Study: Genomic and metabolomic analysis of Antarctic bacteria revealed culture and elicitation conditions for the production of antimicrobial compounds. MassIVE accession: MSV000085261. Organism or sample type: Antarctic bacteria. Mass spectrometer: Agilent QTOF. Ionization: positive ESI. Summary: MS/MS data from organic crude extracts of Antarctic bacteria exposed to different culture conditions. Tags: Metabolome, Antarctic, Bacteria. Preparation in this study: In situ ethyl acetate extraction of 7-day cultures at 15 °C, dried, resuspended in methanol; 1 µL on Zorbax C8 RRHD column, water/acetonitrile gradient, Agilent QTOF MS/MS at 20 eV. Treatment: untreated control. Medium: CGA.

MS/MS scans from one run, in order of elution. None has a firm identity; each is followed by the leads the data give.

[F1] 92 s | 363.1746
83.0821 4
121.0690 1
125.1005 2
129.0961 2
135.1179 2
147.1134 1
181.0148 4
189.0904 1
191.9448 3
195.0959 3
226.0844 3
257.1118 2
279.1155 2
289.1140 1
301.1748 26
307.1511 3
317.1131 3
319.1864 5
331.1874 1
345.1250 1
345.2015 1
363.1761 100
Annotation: Mass differences fit CO2 to 319.1864. Low-mass fragments fit 135.1179 C10H15+. Ranked ion formulas (unconfirmed): C15H27N2O8+ (score 0.09, explains 68%).

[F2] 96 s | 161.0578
59.0110 22 C2H3O2+
60.0819 11
77.0392 21 C6H5+ (C4H4O2 lost)
85.0311 9
91.0541 70 C7H7+ (C3H2O2 lost)
93.0691 17
103.0556 9
105.0322 100 C7H5O+ (C3H4O lost)
105.0632 8
106.0358 31
106.0652 11
107.0833 25
115.0556 75
116.0545 15
120.0444 11
122.0098 9
130.0736 10
134.0659 15
146.0365 38
147.0367 11
148.0295 20
161.0583 92 precursor
Annotation: Best ion formula, uncertain: C10H9O2+. This scan alone may not settle the call.
Structure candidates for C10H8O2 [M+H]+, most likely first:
  1,3-dihydroazulene-2,6-dione, O=C1Cc2ccc(=O)ccc2C1: 0.10
  2-benzoylprop-2-enal, C=C(C=O)C(=O)c1ccccc1: 0.03
  something else: 0.87

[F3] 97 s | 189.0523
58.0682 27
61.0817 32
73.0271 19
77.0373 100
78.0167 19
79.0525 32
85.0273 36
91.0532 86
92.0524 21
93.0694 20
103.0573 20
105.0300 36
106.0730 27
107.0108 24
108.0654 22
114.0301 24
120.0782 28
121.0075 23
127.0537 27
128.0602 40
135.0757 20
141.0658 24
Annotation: Best ion formula, uncertain: C11H9O3+. This scan alone may not settle the call. Some main peaks are unassigned, so the spectrum may be mixed.

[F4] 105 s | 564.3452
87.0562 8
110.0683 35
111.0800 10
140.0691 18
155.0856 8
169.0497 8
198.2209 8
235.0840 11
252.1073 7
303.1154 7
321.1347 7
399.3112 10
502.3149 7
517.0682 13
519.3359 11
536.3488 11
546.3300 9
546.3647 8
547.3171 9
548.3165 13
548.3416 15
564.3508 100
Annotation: Mass differences fit NH3 to 547.3171, CO to 536.3488. Low-mass fragments fit 155.0856 C12H11+, 87.0562 C3H7N2O+.

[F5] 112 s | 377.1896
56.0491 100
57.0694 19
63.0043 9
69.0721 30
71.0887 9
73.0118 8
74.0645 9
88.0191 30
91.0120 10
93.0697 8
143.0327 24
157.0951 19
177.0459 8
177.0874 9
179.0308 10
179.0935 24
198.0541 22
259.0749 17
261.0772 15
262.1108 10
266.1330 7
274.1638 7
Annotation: Low-mass fragments fit 93.0697 C7H9+, 57.0694 C4H9+, 56.0491 C3H6N+.
